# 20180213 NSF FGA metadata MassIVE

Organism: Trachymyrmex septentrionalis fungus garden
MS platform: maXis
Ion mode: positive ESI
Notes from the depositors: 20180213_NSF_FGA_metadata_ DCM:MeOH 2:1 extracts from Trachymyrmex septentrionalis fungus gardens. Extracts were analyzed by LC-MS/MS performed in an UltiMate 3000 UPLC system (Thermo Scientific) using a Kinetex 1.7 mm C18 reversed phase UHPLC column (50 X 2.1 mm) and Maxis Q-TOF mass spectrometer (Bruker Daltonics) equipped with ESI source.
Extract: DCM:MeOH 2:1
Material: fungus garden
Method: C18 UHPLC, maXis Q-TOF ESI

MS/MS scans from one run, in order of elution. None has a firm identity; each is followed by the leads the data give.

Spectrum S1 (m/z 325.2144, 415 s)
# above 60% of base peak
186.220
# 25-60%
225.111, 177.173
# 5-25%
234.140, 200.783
Ion formula C20H30NaO2+; adduct and structure open. This ion alone may not settle the call. Much of the strong signal is not assigned to this ion.

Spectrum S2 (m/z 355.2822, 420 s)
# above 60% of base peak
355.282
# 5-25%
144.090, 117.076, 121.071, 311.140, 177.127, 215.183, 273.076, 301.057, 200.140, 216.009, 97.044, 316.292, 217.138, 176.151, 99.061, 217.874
Ion formula probably C21H39O4+. A better scan would help confirm this.

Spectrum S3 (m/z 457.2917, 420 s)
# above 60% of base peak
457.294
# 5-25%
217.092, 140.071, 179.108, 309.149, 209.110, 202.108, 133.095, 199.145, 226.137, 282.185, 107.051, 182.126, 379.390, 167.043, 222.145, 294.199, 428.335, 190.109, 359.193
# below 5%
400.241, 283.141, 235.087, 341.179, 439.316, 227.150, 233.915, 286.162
Ion formula probably C28H41O5+. A better scan would help confirm this.

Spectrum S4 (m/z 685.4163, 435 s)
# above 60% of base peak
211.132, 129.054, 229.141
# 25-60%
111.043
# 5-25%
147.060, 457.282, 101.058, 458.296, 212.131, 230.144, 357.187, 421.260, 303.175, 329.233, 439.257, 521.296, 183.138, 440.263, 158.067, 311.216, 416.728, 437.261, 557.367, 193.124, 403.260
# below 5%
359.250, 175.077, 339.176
Ion formula probably C36H61O12+. (p = 0.77).
Assigned peaks: 111.043 C6H7O2+; 129.054 C6H9O3+; 183.138 C11H19O2+; 211.132 C12H19O3+; 229.141 C12H21O4+; 303.175 C22H23O+; 329.233 C18H33O5+; 339.176 C25H23O+; 357.187 C25H25O2+; 421.260 C24H37O6+; 457.282 C24H41O8+; 521.296 C25H45O11+; 557.367 C30H53O9+
Chance of each structure for C36H60O12 [M+H]+: 13% O=C1CCCCC(=O)OCCCCCCOC(=O)CCCCC(=O)OCCCCCCOC(=O)CCCCC(=O)OCCCCCCO1 (in silico); 87% something else

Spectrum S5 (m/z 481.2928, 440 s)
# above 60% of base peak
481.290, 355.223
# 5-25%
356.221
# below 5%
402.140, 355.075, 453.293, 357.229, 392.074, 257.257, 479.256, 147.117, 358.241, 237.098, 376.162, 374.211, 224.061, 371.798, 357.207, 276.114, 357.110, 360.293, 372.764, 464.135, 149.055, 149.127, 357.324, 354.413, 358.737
Ion C28H42NaO5+, likely [M+Na]+ of C28H42O5; structure open. (p = 0.79).
Assigned peaks: 147.117 C11H15+; 357.207 C22H29O4+; 453.293 C27H42NaO4+ loss of CO; 481.290 precursor
Chance of each structure for C28H42O5 [M+Na]+: 41% Chaxine B, CC(C)C(C)C=CC(C)C1CCC2C(=CC(=O)OC3(C)CCC(O)CC3=O)C(=O)CCC21C; 4% CC(C)C(C)C=CC(C)C1CCC2C(=CC(=O)OC3CCC(C)(O)C(=O)C3)C(=O)CCC21C; 55% something else

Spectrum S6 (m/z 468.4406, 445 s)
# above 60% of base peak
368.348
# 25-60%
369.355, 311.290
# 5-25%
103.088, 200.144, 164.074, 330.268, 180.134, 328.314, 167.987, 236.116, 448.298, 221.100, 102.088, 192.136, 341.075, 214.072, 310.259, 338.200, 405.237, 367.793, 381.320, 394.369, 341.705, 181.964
Ion formula probably C29H58NO3+. Much of the strong signal is not assigned to this ion.

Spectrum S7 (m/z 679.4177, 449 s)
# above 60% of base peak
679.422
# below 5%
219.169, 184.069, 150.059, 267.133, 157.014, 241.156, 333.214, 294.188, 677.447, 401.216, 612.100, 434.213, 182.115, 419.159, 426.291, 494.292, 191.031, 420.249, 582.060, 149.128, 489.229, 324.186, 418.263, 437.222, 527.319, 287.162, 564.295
Ion formula C39H60NaO8+; adduct and structure open. This ion alone may not settle the call.

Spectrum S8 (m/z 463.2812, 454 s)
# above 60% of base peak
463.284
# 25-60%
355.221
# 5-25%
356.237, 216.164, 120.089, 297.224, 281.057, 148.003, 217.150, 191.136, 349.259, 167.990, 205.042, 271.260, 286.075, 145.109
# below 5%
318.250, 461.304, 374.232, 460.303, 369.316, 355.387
Ion formula probably C28H40NaO4+. A better scan would help confirm this.

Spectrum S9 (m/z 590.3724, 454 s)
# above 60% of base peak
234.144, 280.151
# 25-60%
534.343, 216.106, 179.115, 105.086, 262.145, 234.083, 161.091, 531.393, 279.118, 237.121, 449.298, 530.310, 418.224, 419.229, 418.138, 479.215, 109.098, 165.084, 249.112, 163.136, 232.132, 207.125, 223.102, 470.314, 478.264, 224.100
Fragments with one fitting formula: 161.091 C6H13N2O3+. No confident formula. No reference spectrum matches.

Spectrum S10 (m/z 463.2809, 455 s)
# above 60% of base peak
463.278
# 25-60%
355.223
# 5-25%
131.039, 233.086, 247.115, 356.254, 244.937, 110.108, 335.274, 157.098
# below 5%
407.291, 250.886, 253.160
Ion C28H40NaO4+, likely [M+Na]+ of C28H40O4; structure open. A better scan would help confirm this. (p = 0.70).
Assigned peaks: 253.160 C18H21O+; 335.274 C25H35+; 355.223 C21H32NaO3+; 463.278 precursor
Chance of each structure for C28H40O4 [M+Na]+: 30% Jiangxienone, CC(C)C(C)C=CC(C)C1CCC2C(=CC(=O)OC3(C)CCC=CC3=O)C(=O)CCC21C; 70% something else

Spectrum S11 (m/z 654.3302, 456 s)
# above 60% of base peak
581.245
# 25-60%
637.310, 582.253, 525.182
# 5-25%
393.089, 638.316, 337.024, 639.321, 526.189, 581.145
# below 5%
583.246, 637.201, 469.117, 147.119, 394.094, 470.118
Ion formula probably C33H54NO8P2+. The call may need more than this one scan. (p = 0.66).
Assigned peaks: 525.182 C25H35O8P2+; 581.245 C29H43O8P2+ loss of C4H11N

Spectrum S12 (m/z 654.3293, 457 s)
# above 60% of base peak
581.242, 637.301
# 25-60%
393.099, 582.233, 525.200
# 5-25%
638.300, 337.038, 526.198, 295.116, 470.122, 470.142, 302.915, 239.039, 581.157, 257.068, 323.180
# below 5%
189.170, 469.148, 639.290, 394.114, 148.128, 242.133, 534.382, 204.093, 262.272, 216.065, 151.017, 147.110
Ion formula probably C33H54NO8P2+. The call may need more than this one scan. (p = 0.63).
Assigned peaks: 216.065 C12H10NO3+; 323.180 C25H23+; 393.099 C19H23O5P2+; 394.114 C15H26NO7P2+; 581.242 C29H43O8P2+ loss of C4H11N; 582.233 C28H42NO8P2+ loss of C5H12; 637.301 C33H51O8P2+ loss of NH3; 638.300 C32H50NO8P2+ loss of CH4

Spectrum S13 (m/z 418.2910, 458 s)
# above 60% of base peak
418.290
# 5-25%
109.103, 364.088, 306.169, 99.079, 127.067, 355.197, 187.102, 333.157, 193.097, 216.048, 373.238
Ion formula probably C23H41NNaO4+. This ion alone may not settle the call.

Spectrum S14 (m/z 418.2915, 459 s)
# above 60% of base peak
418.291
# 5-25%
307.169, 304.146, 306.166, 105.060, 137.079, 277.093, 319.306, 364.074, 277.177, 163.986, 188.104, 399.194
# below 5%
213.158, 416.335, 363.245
Ion formula probably C23H41NNaO4+. This ion alone may not settle the call.

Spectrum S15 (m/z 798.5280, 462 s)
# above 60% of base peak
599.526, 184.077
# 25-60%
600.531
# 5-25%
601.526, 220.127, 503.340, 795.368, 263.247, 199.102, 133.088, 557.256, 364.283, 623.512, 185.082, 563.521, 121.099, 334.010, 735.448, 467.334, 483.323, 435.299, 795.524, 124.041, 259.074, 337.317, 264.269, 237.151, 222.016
Ion formula probably C43H77NO10P+. (p = 0.60).
Assigned peaks: 222.016 C6H9NO6P+; 264.269 C18H34N+; 364.283 C22H38NO3+; 435.299 C26H44O3P+; 467.334 C27H47O6+; 483.323 C27H48O5P+; 503.340 C30H47O6+; 563.521 C40H67O+
